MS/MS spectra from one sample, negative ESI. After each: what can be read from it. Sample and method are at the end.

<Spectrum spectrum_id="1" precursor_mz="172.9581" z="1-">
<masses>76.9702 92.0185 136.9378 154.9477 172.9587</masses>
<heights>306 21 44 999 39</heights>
<label>"CHO2S- loss of CH4O3S" "" "C2HO3S2- loss of 2 H2O" "C2H3O4S2- loss of H2O" "C2H5O5S2- precursor"</label>
</Spectrum>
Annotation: Tentative composition C2H5O5S2-. This ion alone may not settle the call. Estimated probability 0.66. tR 16.7 min. Energy setting: 77.

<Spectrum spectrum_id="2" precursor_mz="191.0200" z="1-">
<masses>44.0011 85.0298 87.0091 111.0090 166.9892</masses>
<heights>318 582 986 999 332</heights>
<label>"" "C4H5O2-" "C3H3O3-" "C5H3O3- loss of CH4O4" ""</label>
</Spectrum>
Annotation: [M-H]- of C6H8O7; a weak lead is Citric acid, O=C(O)CC(O)(CC(=O)O)C(=O)O or something close to it. Estimated probability 0.62. tR 16.7 min. Energy setting: 77.
Chance of each structure for C6H8O7 [M-H]-: 0.48 Citric acid, O=C(O)CC(O)(CC(=O)O)C(=O)O; 0.09 2-(dioxiran-3-ylmethyl)-2-hydroxybutanedioic acid, O=C(O)CC(O)(CC1OO1)C(=O)O; 0.04 Glucaro-1,4-lactone, O=C1OC(C(O)C(=O)O)C(O)C1O; 0.39 something else

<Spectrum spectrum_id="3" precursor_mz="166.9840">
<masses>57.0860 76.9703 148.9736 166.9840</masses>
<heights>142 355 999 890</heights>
<label>"" "CHO2S- loss of C3H6OS" "C4H5O2S2- loss of H2O" "C4H7O3S2- precursor"</label>
</Spectrum>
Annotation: Tentative composition C4H7O3S2-. This scan alone may not settle the call. Estimated probability 0.86. tR 16.7 min. Energy setting: 77.

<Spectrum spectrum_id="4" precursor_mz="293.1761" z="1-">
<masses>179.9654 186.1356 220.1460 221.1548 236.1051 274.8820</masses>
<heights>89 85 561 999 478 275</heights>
<label>"" "" "" "C14H21O2- loss of C3H4O2" "C13H16O4-•" ""</label>
</Spectrum>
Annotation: Ion formula C17H25O4-; adduct and structure open. This scan alone may not settle the call. Estimated probability 0.98. tR 16.7 min. Energy setting: 77.

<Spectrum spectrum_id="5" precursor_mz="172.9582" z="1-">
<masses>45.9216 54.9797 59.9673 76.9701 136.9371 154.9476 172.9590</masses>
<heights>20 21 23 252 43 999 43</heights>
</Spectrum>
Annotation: Candidate ion formulas, none certain: C5H2ClN2OS- (score 0.68, explains 50%). If right, neutral C5H3ClN2OS, [M-H]-. Mass differences fit H2O to 154.9476. tR 16.7 min. Energy setting: 77.

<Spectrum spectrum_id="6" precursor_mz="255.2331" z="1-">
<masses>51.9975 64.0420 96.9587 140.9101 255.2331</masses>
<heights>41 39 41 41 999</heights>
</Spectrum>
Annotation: Ion formula C16H31O2-; adduct and structure open. tR 16.7 min. Energy setting: 77.

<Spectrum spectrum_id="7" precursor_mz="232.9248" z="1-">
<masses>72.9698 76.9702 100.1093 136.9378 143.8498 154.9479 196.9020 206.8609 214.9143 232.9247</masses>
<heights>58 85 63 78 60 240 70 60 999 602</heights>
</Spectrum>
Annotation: Reads as inorganic or metal-containing ion. Estimated probability 0.80. tR 16.7 min. Energy setting: 77.

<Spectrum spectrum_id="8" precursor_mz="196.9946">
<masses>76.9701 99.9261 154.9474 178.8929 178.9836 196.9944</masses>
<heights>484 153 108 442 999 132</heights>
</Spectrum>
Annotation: Reads as inorganic or metal-containing ion. Estimated probability 0.80. tR 16.7 min. Energy setting: 77.

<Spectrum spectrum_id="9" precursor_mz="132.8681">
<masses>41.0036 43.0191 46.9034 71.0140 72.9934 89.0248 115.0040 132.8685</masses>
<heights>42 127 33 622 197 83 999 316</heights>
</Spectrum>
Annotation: Unassigned. The spectrum may be mixed. tR 16.7 min. Energy setting: 77.

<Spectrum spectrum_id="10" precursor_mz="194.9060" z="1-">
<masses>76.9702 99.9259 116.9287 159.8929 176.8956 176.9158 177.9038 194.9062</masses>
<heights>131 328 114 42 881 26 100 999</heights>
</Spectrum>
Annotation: Reads as inorganic or metal-containing ion. Estimated probability 0.80. tR 16.7 min. Energy setting: 77.

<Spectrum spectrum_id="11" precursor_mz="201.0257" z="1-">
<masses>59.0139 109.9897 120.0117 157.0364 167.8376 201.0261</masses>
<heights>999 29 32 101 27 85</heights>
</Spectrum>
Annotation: Candidate ion formulas, none certain: C5H13O4S2- (score 0.13, explains 55%). Mass differences fit CO2 to 157.0364. tR 16.7 min. Energy setting: 77.

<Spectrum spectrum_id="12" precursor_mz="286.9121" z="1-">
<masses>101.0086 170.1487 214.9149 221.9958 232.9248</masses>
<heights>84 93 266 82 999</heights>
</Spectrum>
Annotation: Reads as inorganic or metal-containing ion. Estimated probability 0.65. tR 16.7 min. Energy setting: 77.

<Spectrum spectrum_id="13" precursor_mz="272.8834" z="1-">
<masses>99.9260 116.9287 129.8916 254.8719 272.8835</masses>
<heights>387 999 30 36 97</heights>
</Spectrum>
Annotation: Reads as inorganic or metal-containing ion. This scan alone may not settle the call. Estimated probability 0.78. tR 16.7 min. Energy setting: 77.

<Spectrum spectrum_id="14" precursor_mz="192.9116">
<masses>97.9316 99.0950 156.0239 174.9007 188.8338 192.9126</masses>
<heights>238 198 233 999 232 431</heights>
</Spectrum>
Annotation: Reads as inorganic or metal-containing ion. Estimated probability 0.65. tR 16.7 min. Energy setting: 77.

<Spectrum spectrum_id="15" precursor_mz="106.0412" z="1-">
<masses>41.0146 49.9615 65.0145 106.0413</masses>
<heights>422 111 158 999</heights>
<label>"" "" "C3HN2- loss of C2H3N" "C5H4N3- precursor"</label>
</Spectrum>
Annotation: C5H4N3-; most likely C5H5N3 as [M-H]-. No structure assigned. Estimated probability 0.88. tR 16.7 min. Energy setting: 77.

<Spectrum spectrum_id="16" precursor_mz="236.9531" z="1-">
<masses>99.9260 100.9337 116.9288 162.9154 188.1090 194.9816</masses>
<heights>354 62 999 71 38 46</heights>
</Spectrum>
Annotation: Reads as inorganic or metal-containing ion. This scan alone may not settle the call. Estimated probability 0.78. tR 16.7 min. Energy setting: 77.

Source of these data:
Mass spectrometer: Thermo Orbitrap Exploris 240
Run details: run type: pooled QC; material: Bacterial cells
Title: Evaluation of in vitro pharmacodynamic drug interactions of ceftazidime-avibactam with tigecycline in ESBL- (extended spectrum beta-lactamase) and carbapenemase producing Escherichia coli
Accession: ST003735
